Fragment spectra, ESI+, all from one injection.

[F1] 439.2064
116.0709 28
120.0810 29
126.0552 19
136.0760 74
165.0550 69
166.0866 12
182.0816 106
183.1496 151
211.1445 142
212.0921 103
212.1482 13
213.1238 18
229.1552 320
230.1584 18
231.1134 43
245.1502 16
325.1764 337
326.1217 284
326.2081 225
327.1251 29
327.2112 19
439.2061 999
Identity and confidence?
Small ions: 136.0760 C8H10NO+, 126.0552 C6H8NO2+, 116.0709 C5H10NO2+. No confident formula. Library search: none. Observed at 3.1 min.

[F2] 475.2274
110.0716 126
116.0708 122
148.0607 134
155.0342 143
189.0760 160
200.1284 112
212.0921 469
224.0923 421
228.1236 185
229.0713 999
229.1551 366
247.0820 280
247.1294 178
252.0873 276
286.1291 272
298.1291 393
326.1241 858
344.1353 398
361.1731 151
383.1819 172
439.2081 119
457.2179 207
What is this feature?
Ion C21H35N2O10+, likely [M+H]+ of C21H34N2O10; structure open. Observed at 2.8 min.
Peaks: 457.2179 = C21H33N2O9+ (H2O lost) | 439.2081 = C21H31N2O8+ (2 H2O lost) | 383.1819 = C18H27N2O7+ (C3H8O3 lost) | 361.1731 = C16H27NO8+• | 344.1353 = C15H22NO8+ | 326.1241 = C15H20NO7+ | 298.1291 = C14H20NO6+ | 286.1291 = C13H20NO6+ | 252.0873 = C12H14NO5+ | 247.1294 = C10H19N2O5+ | 247.0820 = C10H15O7+ | 229.1551 = C11H21N2O3+ | 229.0713 = C10H13O6+ | 228.1236 = C11H18NO4+ | 224.0923 = C11H14NO4+ | 212.0921 = C10H14NO4+ | 200.1284 = C10H18NO3+ | 189.0760 = C8H13O5+ | 155.0342 = C7H7O4+ | 148.0607 = C5H10NO4+ | 116.0708 = C5H10NO2+

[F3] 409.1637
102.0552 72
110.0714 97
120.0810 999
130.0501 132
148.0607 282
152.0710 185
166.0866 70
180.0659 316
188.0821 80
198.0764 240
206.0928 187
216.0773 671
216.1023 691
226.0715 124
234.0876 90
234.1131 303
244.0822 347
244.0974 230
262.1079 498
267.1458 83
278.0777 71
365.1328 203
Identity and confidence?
Small ions: 166.0866 C9H12NO2+, 152.0710 C8H10NO2+, 148.0607 C5H10NO4+, 130.0501 C5H8NO3+, 110.0714 C5H8N3+, 102.0552 C4H8NO2+. No confident formula. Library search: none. Observed at 2.8 min.

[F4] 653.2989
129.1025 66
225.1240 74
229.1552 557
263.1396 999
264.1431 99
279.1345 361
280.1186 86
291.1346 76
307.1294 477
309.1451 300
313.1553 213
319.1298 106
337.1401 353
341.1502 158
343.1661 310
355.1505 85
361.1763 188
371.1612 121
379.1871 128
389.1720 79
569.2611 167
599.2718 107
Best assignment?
Small ions: 129.1025 C6H13N2O+. No confident formula. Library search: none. Observed at 2.6 min.

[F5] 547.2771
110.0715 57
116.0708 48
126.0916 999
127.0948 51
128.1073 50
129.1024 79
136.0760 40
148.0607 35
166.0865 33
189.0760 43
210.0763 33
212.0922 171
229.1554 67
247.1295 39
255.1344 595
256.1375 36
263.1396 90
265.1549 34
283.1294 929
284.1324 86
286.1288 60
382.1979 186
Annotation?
Small ions: 129.1024 C6H13N2O+, 128.1073 C7H14NO+, 126.0916 C7H12NO+, 110.0715 C5H8N3+. Candidate ion formulas, none certain: C27H39N4O8+ 0.10. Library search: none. Observed at 2.8 min.

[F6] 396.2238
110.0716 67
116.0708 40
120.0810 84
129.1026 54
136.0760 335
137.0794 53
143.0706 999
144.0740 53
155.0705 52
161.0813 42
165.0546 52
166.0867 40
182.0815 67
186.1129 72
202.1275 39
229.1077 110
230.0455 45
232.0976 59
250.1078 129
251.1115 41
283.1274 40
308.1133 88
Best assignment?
Small ions: 155.0705 C8H11O3+, 143.0706 C7H11O3+, 136.0760 C8H10NO+, 129.1026 C6H13N2O+, 110.0716 C5H8N3+. Candidate ion formulas, none certain: C18H30N5O5+ 0.21. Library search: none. Observed at 2.9 min.

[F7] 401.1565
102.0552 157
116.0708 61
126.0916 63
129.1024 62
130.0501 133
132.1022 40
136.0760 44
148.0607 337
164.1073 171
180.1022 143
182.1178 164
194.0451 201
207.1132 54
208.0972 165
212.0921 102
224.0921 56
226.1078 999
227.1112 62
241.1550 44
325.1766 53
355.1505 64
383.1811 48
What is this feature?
Ion C17H25N2O9+, likely [M+H]+ of C17H24N2O9; structure open. Observed at 2.6 min.
Peaks: 355.1505 = C16H23N2O7+ (CH2O2 lost) | 241.1550 = C12H21N2O3+ | 226.1078 = C11H16NO4+ | 224.0921 = C11H14NO4+ | 212.0921 = C10H14NO4+ | 208.0972 = C11H14NO3+ | 207.1132 = C11H15N2O2+ | 194.0451 = C9H8NO4+ | 182.1178 = C10H16NO2+ | 180.1022 = C10H14NO2+ | 164.1073 = C10H14NO+ | 148.0607 = C5H10NO4+ | 136.0760 = C8H10NO+ | 130.0501 = C5H8NO3+ | 129.1024 = C6H13N2O+ | 126.0916 = C7H12NO+ | 116.0708 = C5H10NO2+ | 102.0552 = C4H8NO2+

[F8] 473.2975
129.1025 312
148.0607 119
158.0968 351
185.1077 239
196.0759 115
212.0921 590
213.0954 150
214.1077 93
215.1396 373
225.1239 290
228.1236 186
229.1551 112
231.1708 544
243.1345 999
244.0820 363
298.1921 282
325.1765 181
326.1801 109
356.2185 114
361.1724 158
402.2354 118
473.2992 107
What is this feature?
Ion formula probably C22H41N4O7+. A better scan would help confirm this. Observed at 2.9 min.
Peaks: 473.2992 = precursor | 402.2354 = C19H34N2O7+• | 361.1724 = C14H25N4O7+ | 356.2185 = C17H30N3O5+ | 325.1765 = C16H25N2O5+ | 298.1921 = C20H26O2+• | 244.0820 = C10H14NO6+ | 243.1345 = C11H19N2O4+ | 231.1708 = C11H23N2O3+ | 229.1551 = C11H21N2O3+ | 228.1236 = C11H18NO4+ | 225.1239 = C11H17N2O3+ | 215.1396 = C10H19N2O3+ | 214.1077 = C10H16NO4+ | 212.0921 = C10H14NO4+ | 196.0759 = C13H10NO+ | 185.1077 = C12H13N2+ | 158.0968 = C11H12N+ | 148.0607 = C5H10NO4+ | 129.1025 = C6H13N2O+

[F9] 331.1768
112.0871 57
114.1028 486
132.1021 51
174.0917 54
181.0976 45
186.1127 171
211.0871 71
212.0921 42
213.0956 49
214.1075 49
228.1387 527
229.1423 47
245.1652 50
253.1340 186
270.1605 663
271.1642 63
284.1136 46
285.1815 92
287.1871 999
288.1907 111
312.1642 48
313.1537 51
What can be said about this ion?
Precursor loses CO2 to 287.1871. Small ions: 132.1021 C6H14NO2+, 114.1028 C5H12N3+, 112.0871 C5H10N3+. Candidate ion formulas, none certain: C17H23N4O3+ 0.49. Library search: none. Observed at 2.7 min.

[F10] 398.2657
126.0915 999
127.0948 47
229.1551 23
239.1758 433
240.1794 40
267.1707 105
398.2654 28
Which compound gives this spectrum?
Ion formula probably C20H36N3O5+. Observed at 3.0 min.
Peaks: 398.2654 = precursor | 267.1707 = C14H23N2O3+ | 239.1758 = C13H23N2O2+ | 126.0915 = C7H12NO+

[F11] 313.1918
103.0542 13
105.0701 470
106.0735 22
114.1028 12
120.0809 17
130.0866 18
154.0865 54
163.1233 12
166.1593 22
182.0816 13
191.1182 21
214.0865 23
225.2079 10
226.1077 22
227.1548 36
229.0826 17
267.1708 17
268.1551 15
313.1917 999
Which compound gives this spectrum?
Small ions: 154.0865 C8H12NO2+, 105.0701 C8H9+. Candidate ion formulas, none certain: C19H25N2O2+ 0.18. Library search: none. Observed at 3.2 min.

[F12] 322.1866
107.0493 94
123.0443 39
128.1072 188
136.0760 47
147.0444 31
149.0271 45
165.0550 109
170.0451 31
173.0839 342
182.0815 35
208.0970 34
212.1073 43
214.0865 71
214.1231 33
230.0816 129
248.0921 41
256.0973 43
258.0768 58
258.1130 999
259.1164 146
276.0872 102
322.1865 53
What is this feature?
Small ions: 128.1072 C7H14NO+, 107.0493 C7H7O+. No confident formula. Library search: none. Observed at 3.1 min.

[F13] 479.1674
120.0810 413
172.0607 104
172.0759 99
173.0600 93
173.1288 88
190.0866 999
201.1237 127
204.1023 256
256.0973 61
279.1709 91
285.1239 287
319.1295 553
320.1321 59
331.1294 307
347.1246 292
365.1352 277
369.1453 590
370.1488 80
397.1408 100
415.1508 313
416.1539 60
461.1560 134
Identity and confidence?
Precursor loses H2O to 461.1560, CH2O2 + H2O to 415.1508, C5H8O4 to 347.1246. Candidate ion formulas, none certain: C22H27N2O10+ 0.55; C23H31N2O5S2+ 0.28; C23H23N6O6+ 0.15. Top candidate: [M+H]+ of C22H26N2O10. If C22H27N2O10+: fragment formulas: 461.1560 C22H25N2O9+, 415.1508 C21H23N2O7+, 397.1408 C21H21N2O6+, 369.1453 C20H21N2O5+, 365.1352 C17H21N2O7+, 347.1246 C17H19N2O6+, 331.1294 C17H19N2O5+, 319.1295 C16H19N2O5+, 285.1239 C16H17N2O3+, 279.1709 C15H23N2O3+, 256.0973 C15H14NO3+, 204.1023 C12H14NO2+, 201.1237 C9H17N2O3+, 190.0866 C11H12NO2+, 173.1288 C8H17N2O2+, 173.0600 C11H9O2+, 172.0759 C11H10NO+, 172.0607 C7H10NO4+. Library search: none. Observed at 3.2 min.

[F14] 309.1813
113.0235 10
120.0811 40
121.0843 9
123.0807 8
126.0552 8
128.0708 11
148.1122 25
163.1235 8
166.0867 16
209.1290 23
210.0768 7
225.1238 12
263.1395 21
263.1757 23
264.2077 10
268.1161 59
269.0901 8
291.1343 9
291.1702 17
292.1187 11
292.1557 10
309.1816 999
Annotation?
Ion C16H25N2O4+, likely [M+H]+ of C16H24N2O4; structure open. Observed at 2.9 min.
Peaks: 309.1816 = precursor | 292.1557 = C16H22NO4+ (NH3 lost) | 291.1702 = C16H23N2O3+ (H2O lost) | 263.1757 = C15H23N2O2+ (CH2O2 lost) | 263.1395 = C14H19N2O3+ (C2H6O lost) | 225.1238 = C11H17N2O3+ (C5H8O lost) | 210.0768 = C10H12NO4+ (C6H13N lost) | 209.1290 = C11H17N2O2+ | 166.0867 = C9H12NO2+ | 163.1235 = C10H15N2+ | 148.1122 = C10H14N+ | 128.0708 = C6H10NO2+ | 126.0552 = C6H8NO2+ | 123.0807 = C8H11O+ | 113.0235 = C5H5O3+

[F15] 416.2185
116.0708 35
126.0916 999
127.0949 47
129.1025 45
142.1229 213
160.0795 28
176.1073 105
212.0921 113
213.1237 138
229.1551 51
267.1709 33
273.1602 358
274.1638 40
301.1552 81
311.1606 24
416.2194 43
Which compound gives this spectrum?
Candidate ion formulas, none certain: C22H30N3O5+ 0.68. Top candidate: [M+H]+ of C22H29N3O5. If C22H30N3O5+: fragment formulas: 301.1552 C17H21N2O3+, 273.1602 C16H21N2O2+, 229.1551 C11H21N2O3+, 213.1237 C10H17N2O3+, 212.0921 C10H14NO4+, 176.1073 C11H14NO+, 142.1229 C8H16NO+, 129.1025 C6H13N2O+, 126.0916 C7H12NO+. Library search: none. Observed at 2.7 min.

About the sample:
Organism or sample type: Bacillus sp. YR335
Acquired on: Q Exactive
This injection: method: C18 reverse phase, positive mode, Q Exactive; material: culture supernatant; medium: R2A; extract: methanol-water (1:1); strain: Bacillus sp. YR335
Dataset: Populus trees 153 microbial isolates
